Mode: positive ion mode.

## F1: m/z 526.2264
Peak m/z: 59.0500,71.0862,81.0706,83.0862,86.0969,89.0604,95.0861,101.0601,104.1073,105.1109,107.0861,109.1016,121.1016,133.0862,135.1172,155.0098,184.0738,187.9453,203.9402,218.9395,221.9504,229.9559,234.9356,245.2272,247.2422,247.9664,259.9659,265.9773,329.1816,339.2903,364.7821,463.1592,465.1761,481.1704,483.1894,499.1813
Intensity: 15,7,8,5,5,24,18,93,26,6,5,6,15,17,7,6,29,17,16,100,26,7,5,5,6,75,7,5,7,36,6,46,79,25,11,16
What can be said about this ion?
Neutral losses: C2H7N to 481.1704. Fragments with one fitting formula: 135.1172 C10H15+, 133.0862 C6H13O3+, 121.1016 C9H13+, 109.1016 C8H13+, 107.0861 C8H11+, 104.1073 C5H14NO+, 101.0601 C5H9O2+, 95.0861 C7H11+, 89.0604 C4H9O2+, 86.0969 C5H12N+, 83.0862 C6H11+, 81.0706 C6H9+, 71.0862 C5H11+. Retention time: 32.2 min.

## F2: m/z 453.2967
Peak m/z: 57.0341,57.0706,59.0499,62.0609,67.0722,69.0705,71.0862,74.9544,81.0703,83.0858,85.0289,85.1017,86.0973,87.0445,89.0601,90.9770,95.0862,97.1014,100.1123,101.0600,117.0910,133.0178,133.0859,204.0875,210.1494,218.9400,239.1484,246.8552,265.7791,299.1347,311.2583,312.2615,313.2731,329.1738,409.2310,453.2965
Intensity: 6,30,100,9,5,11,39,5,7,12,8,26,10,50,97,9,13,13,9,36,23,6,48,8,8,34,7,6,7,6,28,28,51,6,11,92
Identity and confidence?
Fragments with one fitting formula: 133.0859 C6H13O3+, 117.0910 C6H13O2+, 101.0600 C5H9O2+, 100.1123 C6H14N+, 97.1014 C7H13+, 95.0862 C7H11+, 89.0601 C4H9O2+, 87.0445 C4H7O2+, 85.1017 C6H13+, 85.0289 C4H5O2+, 83.0858 C6H11+, 81.0703 C6H9+, 71.0862 C5H11+, 69.0705 C5H9+, 57.0341 C3H5O+. Retention time: 31.2 min.

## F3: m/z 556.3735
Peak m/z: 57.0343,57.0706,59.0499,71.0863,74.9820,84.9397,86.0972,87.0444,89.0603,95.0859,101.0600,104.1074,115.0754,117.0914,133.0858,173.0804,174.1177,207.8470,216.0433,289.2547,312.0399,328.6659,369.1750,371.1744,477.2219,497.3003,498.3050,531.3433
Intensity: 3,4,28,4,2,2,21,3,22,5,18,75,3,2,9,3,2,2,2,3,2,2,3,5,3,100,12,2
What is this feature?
Likely the lipid LPC O-20:2 (C28H56NO6P, [M+Na]+). Estimated probability 0.79. Retention time: 32.3 min.
Assigned peaks: m/z 57.0706 C4H9+; m/z 59.0499 C3H7O+; m/z 86.0972 C5H12N+; m/z 95.0859 C7H11+; m/z 101.0600 C5H9O2+; m/z 104.1074 C5H14NO+; m/z 497.3003 C25H47NaO6P+ (C3H9N lost)

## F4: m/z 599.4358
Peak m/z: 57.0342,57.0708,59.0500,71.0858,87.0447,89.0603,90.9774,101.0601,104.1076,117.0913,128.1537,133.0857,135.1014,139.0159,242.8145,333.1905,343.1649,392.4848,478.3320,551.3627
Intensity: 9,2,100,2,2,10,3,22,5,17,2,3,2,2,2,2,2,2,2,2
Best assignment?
[M+H]+ of C30H62O11; a weak lead is CC(O)COC(C)COC(C)COC(C)COC(C)COCC(C)OCC(C)OCC(C)OCC(C)OCC(C)O or something close to it. Likely class: Organooxygen compounds. Estimated probability 0.52. Retention time: 31.3 min.
Assigned peaks: m/z 57.0342 C3H5O+; m/z 59.0500 C3H7O+; m/z 89.0603 C4H9O2+; m/z 101.0601 C5H9O2+; m/z 117.0913 C6H13O2+
Possible structures for C30H62O11 [M+H]+ (probability): PPG (10), CC(O)COC(C)COC(C)COC(C)COC(C)COC(C)COC(C)COC(C)COC(C)COC(C)CO, p=0.30; CC(O)COC(C)COC(C)COC(C)COC(C)COCC(C)OCC(C)OCC(C)OCC(C)OCC(C)O, p=0.13; not listed, p=0.57

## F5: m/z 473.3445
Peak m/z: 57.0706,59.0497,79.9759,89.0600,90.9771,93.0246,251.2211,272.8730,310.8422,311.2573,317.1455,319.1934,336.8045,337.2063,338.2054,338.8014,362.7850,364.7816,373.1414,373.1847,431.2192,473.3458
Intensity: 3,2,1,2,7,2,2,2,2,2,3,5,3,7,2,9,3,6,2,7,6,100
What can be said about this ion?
Fragments with one fitting formula: 89.0600 C4H9O2+, 59.0497 C3H7O+, 57.0706 C4H9+. Retention time: 31.8 min.

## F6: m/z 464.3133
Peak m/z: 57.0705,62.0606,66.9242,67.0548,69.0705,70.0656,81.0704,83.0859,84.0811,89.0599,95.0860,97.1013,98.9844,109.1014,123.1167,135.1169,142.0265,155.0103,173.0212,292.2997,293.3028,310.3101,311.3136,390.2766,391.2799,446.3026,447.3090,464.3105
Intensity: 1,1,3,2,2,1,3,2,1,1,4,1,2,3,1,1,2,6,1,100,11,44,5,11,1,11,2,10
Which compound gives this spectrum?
Likely formula C23H46NO6P ([M+H]+, ion C23H47NO6P+). Retention time: 32.1 min.

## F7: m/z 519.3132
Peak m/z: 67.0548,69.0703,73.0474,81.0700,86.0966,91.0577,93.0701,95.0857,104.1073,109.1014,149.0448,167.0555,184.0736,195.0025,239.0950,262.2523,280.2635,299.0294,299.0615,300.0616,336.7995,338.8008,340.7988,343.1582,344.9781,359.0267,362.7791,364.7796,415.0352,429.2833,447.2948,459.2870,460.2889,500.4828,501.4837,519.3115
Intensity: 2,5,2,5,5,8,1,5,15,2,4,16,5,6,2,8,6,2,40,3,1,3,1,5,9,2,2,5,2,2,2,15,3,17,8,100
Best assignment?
Likely siloxane background ion. This scan alone may not settle the call. Estimated probability 0.93. Retention time: 31.7 min.

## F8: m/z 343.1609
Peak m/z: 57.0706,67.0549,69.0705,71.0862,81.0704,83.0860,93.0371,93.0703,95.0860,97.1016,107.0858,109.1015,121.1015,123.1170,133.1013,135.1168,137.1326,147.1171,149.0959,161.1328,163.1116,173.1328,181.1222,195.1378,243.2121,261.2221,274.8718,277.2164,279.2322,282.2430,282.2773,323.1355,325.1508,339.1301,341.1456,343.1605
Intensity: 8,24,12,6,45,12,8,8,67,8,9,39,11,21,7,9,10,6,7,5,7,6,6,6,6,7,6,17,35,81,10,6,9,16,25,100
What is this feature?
Neutral losses: H2O to 325.1508. Fragments with one fitting formula: 137.1326 C10H17+, 135.1168 C10H15+, 133.1013 C10H13+, 123.1170 C9H15+, 121.1015 C9H13+, 109.1015 C8H13+, 107.0858 C8H11+, 97.1016 C7H13+, 95.0860 C7H11+, 93.0703 C7H9+, 83.0860 C6H11+, 81.0704 C6H9+, 71.0862 C5H11+, 69.0705 C5H9+, 67.0549 C5H7+. Retention time: 31.1 min.

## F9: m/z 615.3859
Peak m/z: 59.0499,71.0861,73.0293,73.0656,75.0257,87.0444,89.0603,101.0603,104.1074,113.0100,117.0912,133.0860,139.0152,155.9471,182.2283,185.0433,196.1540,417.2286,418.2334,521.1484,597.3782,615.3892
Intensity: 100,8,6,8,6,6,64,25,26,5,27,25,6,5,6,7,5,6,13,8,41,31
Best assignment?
Tentative composition C34H56NaO8+. Estimated probability 0.66. Retention time: 31.6 min.
Assigned peaks: m/z 59.0499 C3H7O+; m/z 71.0861 C5H11+; m/z 73.0293 C3H5O2+; m/z 73.0656 C4H9O+; m/z 87.0444 C4H7O2+; m/z 101.0603 C5H9O2+; m/z 117.0912 C6H13O2+; m/z 185.0433 C6H10NaO5+; m/z 417.2286 C24H33O6+ (C10H23NaO2 lost); m/z 418.2334 C22H35NaO6+•; m/z 597.3782 C34H54NaO7+ (H2O lost); m/z 615.3892 precursor

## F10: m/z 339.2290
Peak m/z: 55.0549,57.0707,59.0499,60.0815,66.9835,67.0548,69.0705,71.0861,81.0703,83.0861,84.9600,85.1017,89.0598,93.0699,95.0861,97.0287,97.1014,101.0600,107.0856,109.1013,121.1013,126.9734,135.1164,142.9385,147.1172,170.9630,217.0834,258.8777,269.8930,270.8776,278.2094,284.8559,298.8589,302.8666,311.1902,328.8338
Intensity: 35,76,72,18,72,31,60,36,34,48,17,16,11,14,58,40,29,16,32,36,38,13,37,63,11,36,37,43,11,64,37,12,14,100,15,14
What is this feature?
Fragments with one fitting formula: 147.1172 C11H15+, 121.1013 C9H13+, 109.1013 C8H13+, 107.0856 C8H11+, 101.0600 C5H9O2+, 97.1014 C7H13+, 97.0287 C5H5O2+, 95.0861 C7H11+, 93.0699 C7H9+, 89.0598 C4H9O2+, 85.1017 C6H13+, 83.0861 C6H11+, 81.0703 C6H9+, 71.0861 C5H11+, 69.0705 C5H9+, 67.0548 C5H7+, 60.0815 C3H10N+, 55.0549 C4H7+. Retention time: 31.5 min.

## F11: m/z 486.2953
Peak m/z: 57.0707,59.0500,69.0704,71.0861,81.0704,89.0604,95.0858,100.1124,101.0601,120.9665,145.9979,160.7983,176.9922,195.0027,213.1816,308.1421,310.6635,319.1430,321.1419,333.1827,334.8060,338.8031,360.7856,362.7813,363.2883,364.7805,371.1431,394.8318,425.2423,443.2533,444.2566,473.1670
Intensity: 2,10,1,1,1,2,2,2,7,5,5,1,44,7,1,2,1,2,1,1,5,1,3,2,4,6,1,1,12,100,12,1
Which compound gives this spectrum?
Likely the lipid LPE O-18:2 (C23H46NO6P, [M+Na]+). Estimated probability 0.88. Retention time: 32.4 min.
Assigned peaks: m/z 59.0500 C3H7O+; m/z 101.0601 C5H9O2+; m/z 145.9979 C2H6NNaO3P+; m/z 176.9922 C3H7NaO5P+; m/z 195.0027 C3H9NaO6P+; m/z 363.2883 C21H40NaO3+ (C2H6NO3P lost); m/z 443.2533 C21H41NaO6P+ (C2H5N lost)

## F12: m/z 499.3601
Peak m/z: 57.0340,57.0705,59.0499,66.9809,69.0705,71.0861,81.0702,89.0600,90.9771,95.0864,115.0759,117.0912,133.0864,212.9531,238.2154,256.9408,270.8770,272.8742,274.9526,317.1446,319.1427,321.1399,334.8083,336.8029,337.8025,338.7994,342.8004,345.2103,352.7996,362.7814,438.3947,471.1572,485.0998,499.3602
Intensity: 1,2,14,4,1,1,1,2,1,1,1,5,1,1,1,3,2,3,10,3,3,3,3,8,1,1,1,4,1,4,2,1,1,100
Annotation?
Fragments with one fitting formula: 117.0912 C6H13O2+, 89.0600 C4H9O2+, 81.0702 C6H9+, 69.0705 C5H9+, 57.0705 C4H9+. Retention time: 32.4 min.

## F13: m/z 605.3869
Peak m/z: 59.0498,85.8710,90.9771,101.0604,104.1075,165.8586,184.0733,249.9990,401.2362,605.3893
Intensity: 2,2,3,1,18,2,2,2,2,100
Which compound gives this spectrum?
Fragments with one fitting formula: 104.1075 C5H14NO+, 101.0604 C5H9O2+, 59.0498 C3H7O+. Retention time: 31.2 min.

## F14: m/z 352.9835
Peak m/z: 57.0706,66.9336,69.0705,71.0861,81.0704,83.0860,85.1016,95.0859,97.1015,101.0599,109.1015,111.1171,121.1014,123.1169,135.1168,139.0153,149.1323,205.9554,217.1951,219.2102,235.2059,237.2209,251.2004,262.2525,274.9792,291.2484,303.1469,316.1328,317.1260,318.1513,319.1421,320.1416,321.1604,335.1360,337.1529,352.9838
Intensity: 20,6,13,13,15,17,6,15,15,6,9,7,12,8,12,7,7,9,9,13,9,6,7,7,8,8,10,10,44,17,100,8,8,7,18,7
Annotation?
Fragments with one fitting formula: 135.1168 C10H15+, 123.1169 C9H15+, 121.1014 C9H13+, 111.1171 C8H15+, 109.1015 C8H13+, 101.0599 C5H9O2+, 97.1015 C7H13+, 95.0859 C7H11+, 85.1016 C6H13+, 83.0860 C6H11+, 81.0704 C6H9+, 71.0861 C5H11+, 69.0705 C5H9+. Retention time: 32.3 min.

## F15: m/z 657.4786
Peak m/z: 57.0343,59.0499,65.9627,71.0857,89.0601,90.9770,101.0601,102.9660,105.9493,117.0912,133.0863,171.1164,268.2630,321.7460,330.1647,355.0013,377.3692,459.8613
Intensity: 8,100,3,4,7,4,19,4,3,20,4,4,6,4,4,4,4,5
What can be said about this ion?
Likely PPG (11), CC(O)COC(C)COC(C)COC(C)COC(C)COC(C)COC(C)COC(C)COC(C)COC(C)COC(C)CO (C33H68O12, [M+H]+). Estimated probability 0.88. Retention time: 32.0 min.
Assigned peaks: m/z 57.0343 C3H5O+; m/z 59.0499 C3H7O+; m/z 89.0601 C4H9O2+ (piece *COC(C)CO); m/z 101.0601 C5H9O2+; m/z 117.0912 C6H13O2+
Possible structures for C33H68O12 [M+H]+ (probability): PPG (11), CC(O)COC(C)COC(C)COC(C)COC(C)COC(C)COC(C)COC(C)COC(C)COC(C)COC(C)CO, p=0.88; not listed, p=0.12

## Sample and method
Source: Bathymodiolus childressi
MS platform: Q Exactive
Preparation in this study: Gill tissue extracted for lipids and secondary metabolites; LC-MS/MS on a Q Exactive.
Material: gill tissue
Study: Bathymodiolus comp
